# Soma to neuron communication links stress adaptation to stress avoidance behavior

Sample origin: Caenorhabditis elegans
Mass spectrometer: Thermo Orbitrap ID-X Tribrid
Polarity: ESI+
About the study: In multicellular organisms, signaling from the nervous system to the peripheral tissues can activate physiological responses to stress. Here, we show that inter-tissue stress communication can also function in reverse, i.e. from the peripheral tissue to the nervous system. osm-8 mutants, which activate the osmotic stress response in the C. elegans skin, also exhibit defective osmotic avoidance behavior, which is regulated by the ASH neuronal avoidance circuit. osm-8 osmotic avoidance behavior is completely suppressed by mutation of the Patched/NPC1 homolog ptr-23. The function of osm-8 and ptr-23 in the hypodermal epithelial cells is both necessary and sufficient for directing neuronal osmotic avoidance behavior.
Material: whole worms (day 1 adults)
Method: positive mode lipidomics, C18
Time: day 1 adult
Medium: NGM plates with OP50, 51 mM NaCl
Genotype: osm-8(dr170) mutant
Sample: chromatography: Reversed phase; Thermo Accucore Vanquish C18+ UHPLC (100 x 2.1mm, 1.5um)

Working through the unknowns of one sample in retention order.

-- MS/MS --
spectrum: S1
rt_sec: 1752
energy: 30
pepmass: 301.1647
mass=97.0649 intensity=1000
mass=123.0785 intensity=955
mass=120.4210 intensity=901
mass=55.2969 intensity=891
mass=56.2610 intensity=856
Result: Tentative composition C15H25O6+. This ion alone may not settle the call. Much of the strong signal is not assigned to this ion.

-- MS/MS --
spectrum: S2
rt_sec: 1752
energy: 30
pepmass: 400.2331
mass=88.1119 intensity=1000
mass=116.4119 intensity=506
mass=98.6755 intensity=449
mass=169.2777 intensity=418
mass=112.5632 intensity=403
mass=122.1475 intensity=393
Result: Tentative composition C20H34NO7+. A better scan would help confirm this. Much of the strong signal is not assigned to this ion. The spectrum may be mixed.

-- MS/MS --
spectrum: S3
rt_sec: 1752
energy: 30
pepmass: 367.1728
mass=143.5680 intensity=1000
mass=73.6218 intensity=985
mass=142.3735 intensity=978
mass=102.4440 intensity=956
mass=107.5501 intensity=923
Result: The ion is C17H28NaO7+. This ion alone may not settle the call. Much of the strong signal is not assigned to this ion. The spectrum may be mixed.

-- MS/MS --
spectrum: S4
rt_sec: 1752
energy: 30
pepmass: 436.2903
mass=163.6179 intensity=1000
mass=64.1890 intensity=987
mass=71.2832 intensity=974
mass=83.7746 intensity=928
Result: Tentative composition C21H42NO8+. This ion alone may not settle the call. Much of the strong signal is not assigned to this ion. The spectrum may be mixed.

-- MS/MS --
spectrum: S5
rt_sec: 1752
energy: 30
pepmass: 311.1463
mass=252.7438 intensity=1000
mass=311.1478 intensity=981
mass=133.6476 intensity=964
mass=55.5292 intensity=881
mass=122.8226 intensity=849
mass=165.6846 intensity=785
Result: Tentative composition C14H24NaO6+. This ion alone may not settle the call. Much of the strong signal is not assigned to this ion. The spectrum may be mixed.

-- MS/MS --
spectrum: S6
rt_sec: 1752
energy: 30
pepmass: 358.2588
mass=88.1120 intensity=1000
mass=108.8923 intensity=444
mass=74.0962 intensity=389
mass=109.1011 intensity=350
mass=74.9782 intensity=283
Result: Tentative composition C19H36NO5+. The spectrum may be mixed.
Annotated peaks: 109.1011 C8H13+; 88.1120 C5H14N+; 74.0962 C4H12N+

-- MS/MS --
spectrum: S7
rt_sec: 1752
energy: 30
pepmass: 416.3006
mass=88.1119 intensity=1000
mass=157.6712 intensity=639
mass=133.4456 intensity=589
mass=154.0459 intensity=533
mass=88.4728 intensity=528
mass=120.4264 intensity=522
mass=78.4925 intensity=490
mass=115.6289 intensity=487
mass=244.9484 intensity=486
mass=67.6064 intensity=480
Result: Tentative composition C22H42NO6+. A better scan would help confirm this. Much of the strong signal is not assigned to this ion. The spectrum may be mixed.

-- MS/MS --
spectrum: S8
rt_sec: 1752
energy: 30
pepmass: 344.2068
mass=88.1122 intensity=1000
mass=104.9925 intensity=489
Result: Tentative composition C17H30NO6+. A better scan would help confirm this. The spectrum may be mixed.
Annotated peaks: 88.1122 C5H14N+

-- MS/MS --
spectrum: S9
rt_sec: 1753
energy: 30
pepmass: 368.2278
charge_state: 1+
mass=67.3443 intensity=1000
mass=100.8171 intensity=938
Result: Tentative composition C16H34NO8+. This ion alone may not settle the call. Much of the strong signal is not assigned to this ion.

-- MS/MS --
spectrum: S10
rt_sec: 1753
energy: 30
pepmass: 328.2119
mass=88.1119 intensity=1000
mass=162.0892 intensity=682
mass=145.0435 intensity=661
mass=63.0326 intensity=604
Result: Tentative composition C17H30NO5+. A better scan would help confirm this. The spectrum may be mixed.
Annotated peaks: 88.1119 C5H14N+

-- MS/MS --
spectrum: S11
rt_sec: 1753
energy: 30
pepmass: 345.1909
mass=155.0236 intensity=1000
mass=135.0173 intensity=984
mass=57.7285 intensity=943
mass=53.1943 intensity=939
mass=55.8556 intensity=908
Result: Tentative composition C17H29O7+. This ion alone may not settle the call. Much of the strong signal is not assigned to this ion. The spectrum may be mixed.

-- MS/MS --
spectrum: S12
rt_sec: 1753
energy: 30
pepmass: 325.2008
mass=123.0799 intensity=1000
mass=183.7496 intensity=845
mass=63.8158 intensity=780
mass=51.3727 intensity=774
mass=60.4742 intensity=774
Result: The ion is C18H29O5+. A better scan would help confirm this. Much of the strong signal is not assigned to this ion.

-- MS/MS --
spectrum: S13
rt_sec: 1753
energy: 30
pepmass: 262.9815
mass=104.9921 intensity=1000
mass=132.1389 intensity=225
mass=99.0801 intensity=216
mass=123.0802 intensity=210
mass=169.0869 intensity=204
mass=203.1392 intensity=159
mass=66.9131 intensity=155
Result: Not annotated. The spectrum may be mixed.

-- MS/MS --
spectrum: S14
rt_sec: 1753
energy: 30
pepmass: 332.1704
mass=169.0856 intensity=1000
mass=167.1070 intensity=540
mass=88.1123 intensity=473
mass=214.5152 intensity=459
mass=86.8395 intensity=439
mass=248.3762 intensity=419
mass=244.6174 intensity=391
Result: Tentative composition C15H26NO7+. The spectrum may be mixed.
Annotated peaks: 169.0856 C9H13O3+ (loss of C6H13NO4); 167.1070 C10H15O2+ (loss of C5H11NO5); 88.1123 C5H14N+

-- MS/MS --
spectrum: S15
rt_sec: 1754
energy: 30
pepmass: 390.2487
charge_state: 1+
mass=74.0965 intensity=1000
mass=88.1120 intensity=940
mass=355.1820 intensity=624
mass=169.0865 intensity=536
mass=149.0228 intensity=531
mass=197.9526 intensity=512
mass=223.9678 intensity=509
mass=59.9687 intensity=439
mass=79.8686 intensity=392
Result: Tentative composition C19H36NO7+. A better scan would help confirm this.
Annotated peaks: 169.0865 C9H13O3+; 149.0228 C8H5O3+; 88.1120 C5H14N+; 74.0965 C4H12N+

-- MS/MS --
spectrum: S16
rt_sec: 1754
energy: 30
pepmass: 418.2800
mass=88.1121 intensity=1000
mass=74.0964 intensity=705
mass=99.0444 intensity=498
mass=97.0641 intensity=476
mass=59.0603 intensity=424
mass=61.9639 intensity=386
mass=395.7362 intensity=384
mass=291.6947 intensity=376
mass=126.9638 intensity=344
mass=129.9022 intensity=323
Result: The ion is C21H40NO7+. A better scan would help confirm this. The spectrum may be mixed.
Annotated peaks: 99.0444 C5H7O2+; 97.0641 C6H9O+; 88.1121 C5H14N+; 74.0964 C4H12N+

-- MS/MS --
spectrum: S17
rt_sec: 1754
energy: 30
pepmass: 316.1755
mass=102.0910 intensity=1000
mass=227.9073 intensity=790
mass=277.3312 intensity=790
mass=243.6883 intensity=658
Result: Tentative composition C15H26NO6+. A better scan would help confirm this. Much of the strong signal is not assigned to this ion. The spectrum may be mixed.

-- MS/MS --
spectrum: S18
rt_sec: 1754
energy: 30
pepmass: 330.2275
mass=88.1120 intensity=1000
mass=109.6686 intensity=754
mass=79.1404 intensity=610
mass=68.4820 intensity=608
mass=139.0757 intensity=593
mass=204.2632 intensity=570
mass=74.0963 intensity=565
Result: Tentative composition C17H32NO5+. Much of the strong signal is not assigned to this ion. The spectrum may be mixed.

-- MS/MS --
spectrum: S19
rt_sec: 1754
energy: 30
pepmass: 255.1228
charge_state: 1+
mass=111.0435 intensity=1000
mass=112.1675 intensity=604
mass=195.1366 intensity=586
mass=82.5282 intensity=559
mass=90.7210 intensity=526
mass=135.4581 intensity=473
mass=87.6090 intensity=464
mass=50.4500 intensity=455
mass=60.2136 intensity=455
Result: Tentative composition C13H19O5+. A better scan would help confirm this. Much of the strong signal is not assigned to this ion. The spectrum may be mixed.

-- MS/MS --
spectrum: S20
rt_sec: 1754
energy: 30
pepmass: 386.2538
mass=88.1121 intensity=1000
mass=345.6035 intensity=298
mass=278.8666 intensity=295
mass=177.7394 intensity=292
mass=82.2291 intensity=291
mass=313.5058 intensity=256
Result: Tentative composition C20H36NO6+. A better scan would help confirm this. Much of the strong signal is not assigned to this ion. The spectrum may be mixed.

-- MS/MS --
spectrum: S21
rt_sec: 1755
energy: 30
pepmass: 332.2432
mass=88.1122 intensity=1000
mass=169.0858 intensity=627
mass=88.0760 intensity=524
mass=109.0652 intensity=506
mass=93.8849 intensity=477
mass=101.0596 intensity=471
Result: Tentative composition C17H34NO5+. The spectrum may be mixed.
Annotated peaks: 169.0858 C9H13O3+ (loss of C8H21NO2); 109.0652 C7H9O+; 101.0596 C5H9O2+; 88.1122 C5H14N+; 88.0760 C4H10NO+

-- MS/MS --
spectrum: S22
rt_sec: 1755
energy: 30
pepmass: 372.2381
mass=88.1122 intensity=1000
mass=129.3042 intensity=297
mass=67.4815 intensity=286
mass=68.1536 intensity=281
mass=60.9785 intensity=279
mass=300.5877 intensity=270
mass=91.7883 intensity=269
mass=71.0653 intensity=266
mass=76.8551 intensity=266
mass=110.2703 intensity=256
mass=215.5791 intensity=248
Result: Tentative composition C19H34NO6+. A better scan would help confirm this. Much of the strong signal is not assigned to this ion. The spectrum may be mixed.

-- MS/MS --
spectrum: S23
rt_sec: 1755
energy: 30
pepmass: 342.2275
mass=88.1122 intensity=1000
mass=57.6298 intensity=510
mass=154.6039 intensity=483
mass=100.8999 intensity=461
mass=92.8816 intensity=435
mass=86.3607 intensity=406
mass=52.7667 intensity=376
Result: Tentative composition C18H32NO5+. This ion alone may not settle the call. Much of the strong signal is not assigned to this ion. The spectrum may be mixed.

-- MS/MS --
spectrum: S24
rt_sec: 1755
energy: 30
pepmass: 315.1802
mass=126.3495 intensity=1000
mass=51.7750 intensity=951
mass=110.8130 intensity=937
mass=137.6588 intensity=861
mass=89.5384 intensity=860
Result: Tentative composition C16H27O6+. This ion alone may not settle the call. Much of the strong signal is not assigned to this ion. The spectrum may be mixed.

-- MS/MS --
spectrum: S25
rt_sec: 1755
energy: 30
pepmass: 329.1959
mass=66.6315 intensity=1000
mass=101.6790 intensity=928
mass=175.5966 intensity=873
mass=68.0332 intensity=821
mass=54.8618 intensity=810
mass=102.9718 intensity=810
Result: Tentative composition C17H29O6+. This ion alone may not settle the call. Much of the strong signal is not assigned to this ion. The spectrum may be mixed.
